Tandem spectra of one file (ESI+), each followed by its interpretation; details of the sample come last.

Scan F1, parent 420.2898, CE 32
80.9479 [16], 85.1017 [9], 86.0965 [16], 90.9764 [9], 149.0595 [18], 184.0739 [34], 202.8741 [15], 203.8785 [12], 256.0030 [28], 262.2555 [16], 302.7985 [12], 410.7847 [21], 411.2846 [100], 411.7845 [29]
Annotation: By mass alone: 86.0965 C5H12N+, 85.1017 C6H13+. Formula: undetermined. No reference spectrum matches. Retention time: 1161 s.

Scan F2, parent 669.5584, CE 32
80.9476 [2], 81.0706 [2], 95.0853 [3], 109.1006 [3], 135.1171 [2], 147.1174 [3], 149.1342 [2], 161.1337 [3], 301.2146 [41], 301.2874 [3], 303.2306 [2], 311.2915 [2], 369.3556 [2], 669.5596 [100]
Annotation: A weak lead: CE 18:3, C45H74O2, [M+Na]+. Retention time: 1165 s.
Peak assignments: 669.5596 precursor | 303.2306 C18H32NaO2+ | 301.2146 C18H30NaO2+ | 147.1174 C11H15+ | 135.1171 C10H15+ | 109.1006 C8H13+ | 95.0853 C7H11+ | 81.0706 C6H9+

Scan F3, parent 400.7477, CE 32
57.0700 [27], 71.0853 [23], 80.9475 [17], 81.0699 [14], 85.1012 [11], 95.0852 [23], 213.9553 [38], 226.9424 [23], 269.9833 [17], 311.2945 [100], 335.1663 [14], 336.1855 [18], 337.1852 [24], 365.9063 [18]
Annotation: By mass alone: 95.0852 C7H11+, 85.1012 C6H13+, 81.0699 C6H9+, 71.0853 C5H11+, 57.0700 C4H9+. Formula: undetermined. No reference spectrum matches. Retention time: 1162 s.

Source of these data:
Organism or sample type: Homo sapiens
Instrument: Thermo Q Exactive HF-X Orbitrap
Birth outcome: Not-live birth
Clinical group: low semen quality
Material: seminal plasma
This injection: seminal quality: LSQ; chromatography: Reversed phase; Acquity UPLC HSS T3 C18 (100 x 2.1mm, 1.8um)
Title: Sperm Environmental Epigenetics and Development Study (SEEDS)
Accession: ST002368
